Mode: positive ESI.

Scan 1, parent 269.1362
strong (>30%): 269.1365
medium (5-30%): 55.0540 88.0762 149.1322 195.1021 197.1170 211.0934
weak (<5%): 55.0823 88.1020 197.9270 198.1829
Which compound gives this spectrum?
Ion formula probably C12H22NaO5+. This ion alone may not settle the call. (p = 0.73). RT = 1.7 min.
Assigned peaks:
- 55.0540 C4H7+
- 149.1322 C11H17+
- 195.1021 C11H15O3+
- 197.1170 C11H17O3+
- 211.0934 C9H16NaO4+
- 269.1365 C12H22NaO5+ (precursor)

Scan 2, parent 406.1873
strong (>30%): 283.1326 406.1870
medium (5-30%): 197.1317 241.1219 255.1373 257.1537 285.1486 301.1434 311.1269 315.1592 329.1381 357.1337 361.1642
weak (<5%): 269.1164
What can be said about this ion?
Ion formula probably C21H28NO7+. (p = 0.63). RT = 1.7 min.
Candidates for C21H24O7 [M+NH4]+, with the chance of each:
- Basiliolide B, C=CC1(C)CCC2C(C)(C(=O)OC)C3C=C4C=C(OC)OC(=O)C1C42OC3=O, p=29%
- COC(=O)C1C2C3(CCC(OC(C)=O)C2(C)C(=O)O3)C2=CCC3CC21CC3=O, p=13%
- none of these, p=58%
Assigned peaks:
- 197.1317 C15H17+
- 241.1219 C16H17O2+
- 255.1373 C17H19O2+
- 257.1537 C17H21O2+
- 269.1164 C17H17O3+
- 283.1326 C18H19O3+
- 285.1486 C18H21O3+
- 301.1434 C18H21O4+
- 311.1269 C19H19O4+
- 315.1592 C19H23O4+
- 329.1381 C19H21O5+
- 357.1337 C20H21O6+
- 361.1642 C20H25O6+
- 406.1870 C21H28NO7+ (precursor)

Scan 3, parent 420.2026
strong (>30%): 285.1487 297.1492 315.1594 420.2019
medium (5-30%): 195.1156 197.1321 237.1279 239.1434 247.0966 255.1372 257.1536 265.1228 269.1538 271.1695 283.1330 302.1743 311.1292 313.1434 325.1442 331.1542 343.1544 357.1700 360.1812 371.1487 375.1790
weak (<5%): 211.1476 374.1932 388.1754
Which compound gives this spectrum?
Ion formula probably C22H30NO7+. (p = 0.69). RT = 1.7 min.
Assigned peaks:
- 195.1156 C15H15+
- 197.1321 C15H17+
- 211.1476 C16H19+
- 237.1279 C17H17O+
- 239.1434 C17H19O+
- 247.0966 C14H15O4+
- 255.1372 C17H19O2+
- 257.1536 C17H21O2+
- 269.1538 C18H21O2+
- 271.1695 C18H23O2+
- 283.1330 C18H19O3+
- 285.1487 C18H21O3+
- 297.1492 C19H21O3+
- 302.1743 C18H24NO3+
- 311.1292 C19H19O4+
- 313.1434 C19H21O4+
- 315.1594 C19H23O4+
- 325.1442 C20H21O4+
- 331.1542 C19H23O5+
- 343.1544 C20H23O5+
- 357.1700 C21H25O5+
- 360.1812 C20H26NO5+
- 371.1487 C21H23O6+
- 374.1932 C21H28NO5+
- 375.1790 C21H27O6+
- 388.1754 C21H26NO6+
- 420.2019 C22H30NO7+ (precursor)

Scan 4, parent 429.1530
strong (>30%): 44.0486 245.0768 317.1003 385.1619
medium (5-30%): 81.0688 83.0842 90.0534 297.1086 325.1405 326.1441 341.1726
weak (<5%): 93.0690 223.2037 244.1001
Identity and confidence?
Ion formula probably C21H26NaO8+. This scan alone may not settle the call. (p = 0.74). RT = 1.8 min.
Assigned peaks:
- 81.0688 C6H9+
- 83.0842 C6H11+
- 93.0690 C7H9+
- 245.0768 C12H14NaO4+
- 297.1086 C16H18NaO4+
- 385.1619 C20H26NaO6+

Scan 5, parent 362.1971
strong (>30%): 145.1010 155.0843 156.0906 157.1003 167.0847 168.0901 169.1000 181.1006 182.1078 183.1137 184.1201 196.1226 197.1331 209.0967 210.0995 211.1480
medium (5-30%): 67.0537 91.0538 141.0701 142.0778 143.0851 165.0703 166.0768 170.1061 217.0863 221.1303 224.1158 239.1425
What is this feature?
Likely calcium adduct ion: CaC16H34O6+. (p = 0.69). RT = 1.8 min

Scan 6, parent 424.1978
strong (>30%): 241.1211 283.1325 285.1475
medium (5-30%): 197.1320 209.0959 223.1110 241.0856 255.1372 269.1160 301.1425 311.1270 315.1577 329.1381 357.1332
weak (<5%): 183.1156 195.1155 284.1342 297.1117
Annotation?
Reads as metal adduct ion. (p = 0.78). RT = 1.8 min

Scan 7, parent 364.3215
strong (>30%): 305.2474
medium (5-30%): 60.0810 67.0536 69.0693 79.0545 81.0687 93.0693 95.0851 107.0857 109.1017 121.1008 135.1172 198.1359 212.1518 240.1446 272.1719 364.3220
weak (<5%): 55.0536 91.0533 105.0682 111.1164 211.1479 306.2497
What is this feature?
Ion formula probably C23H42NO2+. (p = 0.84). RT = 1.9 min.
Assigned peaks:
- 55.0536 C4H7+
- 60.0810 C3H10N+
- 67.0536 C5H7+
- 69.0693 C5H9+
- 79.0545 C6H7+
- 81.0687 C6H9+
- 91.0533 C7H7+
- 93.0693 C7H9+
- 95.0851 C7H11+
- 107.0857 C8H11+
- 109.1017 C8H13+
- 111.1164 C8H15+
- 121.1008 C9H13+
- 135.1172 C10H15+
- 305.2474 C20H33O2+
- 364.3220 C23H42NO2+ (precursor)

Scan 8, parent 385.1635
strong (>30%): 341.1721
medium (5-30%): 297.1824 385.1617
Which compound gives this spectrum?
Ion formula probably C20H26NaO6+. This scan alone may not settle the call. (p = 0.82). RT = 1.9 min.
Assigned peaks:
- 341.1721 C19H26NaO4+
- 385.1617 C20H26NaO6+ (precursor)

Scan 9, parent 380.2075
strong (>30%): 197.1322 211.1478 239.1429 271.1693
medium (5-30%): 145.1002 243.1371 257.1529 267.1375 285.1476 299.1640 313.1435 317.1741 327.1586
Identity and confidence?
Ion C20H30NO6+, likely [M+NH4]+ of C20H26O6; structure open. (p = 0.78). RT = 1.9 min.
Assigned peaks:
- 145.1002 C11H13+
- 197.1322 C15H17+
- 211.1478 C16H19+
- 239.1429 C17H19O+
- 243.1371 C16H19O2+
- 257.1529 C17H21O2+
- 267.1375 C18H19O2+
- 271.1693 C18H23O2+
- 285.1476 C18H21O3+
- 299.1640 C19H23O3+
- 313.1435 C19H21O4+
- 317.1741 C19H25O4+
- 327.1586 C20H23O4+

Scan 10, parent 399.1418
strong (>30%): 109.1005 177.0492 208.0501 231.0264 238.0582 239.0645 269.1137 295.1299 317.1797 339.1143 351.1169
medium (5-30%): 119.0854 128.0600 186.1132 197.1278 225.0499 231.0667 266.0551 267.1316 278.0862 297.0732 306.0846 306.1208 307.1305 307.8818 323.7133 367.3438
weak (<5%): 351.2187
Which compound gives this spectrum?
Ion formula probably C20H24NaO7+. This scan alone may not settle the call. (p = 0.69). RT = 2.0 min.
Assigned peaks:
- 109.1005 C8H13+
- 119.0854 C9H11+
- 238.0582 C13H11NaO3+•
- 266.0551 C14H11NaO4+•
- 269.1137 C15H18NaO3+
- 306.1208 C18H19NaO3+•
- 351.1169 C19H20NaO5+

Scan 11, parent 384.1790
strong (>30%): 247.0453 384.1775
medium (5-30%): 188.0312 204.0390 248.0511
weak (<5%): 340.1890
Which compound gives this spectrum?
Ion C20H27NNaO5+, likely [M+Na]+ of C20H27NO5; structure open. (p = 0.73). RT = 2.0 min.
Assigned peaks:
- 188.0312 C8H7NNaO3+
- 204.0390 C9H9NaO4+•
- 340.1890 C19H27NNaO3+
- 384.1775 C20H27NNaO5+ (precursor)

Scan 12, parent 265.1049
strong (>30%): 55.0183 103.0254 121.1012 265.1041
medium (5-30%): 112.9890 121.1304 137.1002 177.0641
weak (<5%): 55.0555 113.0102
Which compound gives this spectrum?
Ion formula probably C12H18NaO5+. This scan alone may not settle the call. RT = 2.0 min

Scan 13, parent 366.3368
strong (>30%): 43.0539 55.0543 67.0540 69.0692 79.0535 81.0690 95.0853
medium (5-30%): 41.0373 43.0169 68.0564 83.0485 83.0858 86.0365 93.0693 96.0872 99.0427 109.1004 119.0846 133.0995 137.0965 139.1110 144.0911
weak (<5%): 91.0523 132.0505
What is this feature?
Ion C23H44NO2+, likely [M]+ of C23H44NO2; structure open. (p = 0.72). RT = 2.0 min.
Assigned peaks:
- 41.0373 C3H5+
- 43.0169 C2H3O+
- 43.0539 C3H7+
- 55.0543 C4H7+
- 67.0540 C5H7+
- 69.0692 C5H9+
- 79.0535 C6H7+
- 81.0690 C6H9+
- 83.0485 C5H7O+
- 83.0858 C6H11+
- 93.0693 C7H9+
- 95.0853 C7H11+
- 99.0427 C5H7O2+
- 109.1004 C8H13+
- 119.0846 C9H11+
- 137.0965 C9H13O+
- 139.1110 C9H15O+

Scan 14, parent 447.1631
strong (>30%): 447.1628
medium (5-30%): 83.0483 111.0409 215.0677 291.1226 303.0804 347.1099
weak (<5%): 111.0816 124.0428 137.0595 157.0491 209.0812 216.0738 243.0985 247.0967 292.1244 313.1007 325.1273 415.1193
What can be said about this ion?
Ion C21H28NaO9+, likely [M+Na]+ of C21H28O9; structure open. (p = 0.87). RT = 2.1 min.
Candidates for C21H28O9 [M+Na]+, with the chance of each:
- CC=C(C)C(=O)OC(c1cc(OC)c2c(c1)OCO2)C(C)OC(=O)C(C)(O)C(C)O (in silico), p=16%
- none of these, p=84%
Assigned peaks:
- 83.0483 C5H7O+
- 111.0409 C4H8NaO2+
- 137.0595 C8H9O2+
- 157.0491 C7H9O4+
- 209.0812 C11H13O4+
- 215.0677 C11H12NaO3+
- 243.0985 C13H16NaO3+
- 247.0967 C14H15O4+
- 291.1226 C16H19O5+
- 447.1628 C21H28NaO9+ (precursor)

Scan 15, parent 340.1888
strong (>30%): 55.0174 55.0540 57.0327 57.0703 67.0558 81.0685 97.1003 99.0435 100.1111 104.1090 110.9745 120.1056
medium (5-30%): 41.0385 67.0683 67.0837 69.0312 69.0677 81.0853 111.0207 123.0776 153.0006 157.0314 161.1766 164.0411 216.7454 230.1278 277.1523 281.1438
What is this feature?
Ion C19H27NNaO3+, likely [M+Na]+ of C19H27NO3; structure open. This ion alone may not settle the call. (p = 0.77). RT = 2.1 min.
Assigned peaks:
- 41.0385 C3H5+
- 55.0174 C3H3O+
- 55.0540 C4H7+
- 57.0327 C3H5O+
- 57.0703 C4H9+
- 69.0312 C2H6NaO+
- 81.0685 C6H9+
- 97.1003 C7H13+
- 99.0435 C5H7O2+
- 100.1111 C6H14N+
- 123.0776 C6H12NaO+

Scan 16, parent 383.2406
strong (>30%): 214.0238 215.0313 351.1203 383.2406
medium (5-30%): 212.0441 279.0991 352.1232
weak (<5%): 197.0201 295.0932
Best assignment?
Composition C19H36NaO6+; not identified further. This ion alone may not settle the call. Much of the strong signal is not assigned to this ion. RT = 2.1 min

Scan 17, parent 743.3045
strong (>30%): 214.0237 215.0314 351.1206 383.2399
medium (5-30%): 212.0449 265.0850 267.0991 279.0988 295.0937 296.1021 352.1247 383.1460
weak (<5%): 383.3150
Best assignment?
Composition C40H48NaO12+; not identified further. This scan alone may not settle the call. (p = 0.93). RT = 2.1 min.
Assigned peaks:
- 214.0237 C10H7NaO4+•
- 215.0314 C10H8NaO4+
- 265.0850 C17H13O3+

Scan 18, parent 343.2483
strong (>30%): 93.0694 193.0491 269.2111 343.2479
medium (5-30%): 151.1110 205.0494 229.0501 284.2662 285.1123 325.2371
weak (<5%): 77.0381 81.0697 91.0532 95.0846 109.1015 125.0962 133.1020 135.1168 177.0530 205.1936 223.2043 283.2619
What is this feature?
Ion formula probably C19H35O5+. This scan alone may not settle the call. RT = 2.1 min

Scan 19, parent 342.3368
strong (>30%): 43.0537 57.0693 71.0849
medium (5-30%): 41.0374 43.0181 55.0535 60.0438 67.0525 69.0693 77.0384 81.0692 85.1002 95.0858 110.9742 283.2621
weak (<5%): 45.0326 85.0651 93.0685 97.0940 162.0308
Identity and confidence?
Tentatively hexadecanoylcholine, CCCCCCCCCCCCCCCC(=O)OCC[N+](C)(C)C or a related isomer (C21H44NO2, [M]+). (p = 0.55). RT = 2.2 min.
Candidates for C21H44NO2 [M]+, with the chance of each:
- hexadecanoylcholine, CCCCCCCCCCCCCCCC(=O)OCC[N+](C)(C)C, p=55%
- none of these, p=45%
Assigned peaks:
- 41.0374 C3H5+
- 43.0181 C2H3O+
- 43.0537 C3H7+
- 45.0326 C2H5O+
- 55.0535 C4H7+
- 57.0693 C4H9+
- 60.0438 C2H6NO+
- 69.0693 C5H9+
- 71.0849 C5H11+
- 77.0384 C6H5+
- 81.0692 C6H9+
- 85.0651 C5H9O+
- 85.1002 C6H13+
- 93.0685 C7H9+
- 95.0858 C7H11+
- 283.2621 C18H35O2+

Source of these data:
Organism or sample type: Thapsia garganica
Preparation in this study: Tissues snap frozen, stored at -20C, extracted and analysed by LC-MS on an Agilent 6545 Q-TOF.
Data set: Thapsia Chemical Defense
MassIVE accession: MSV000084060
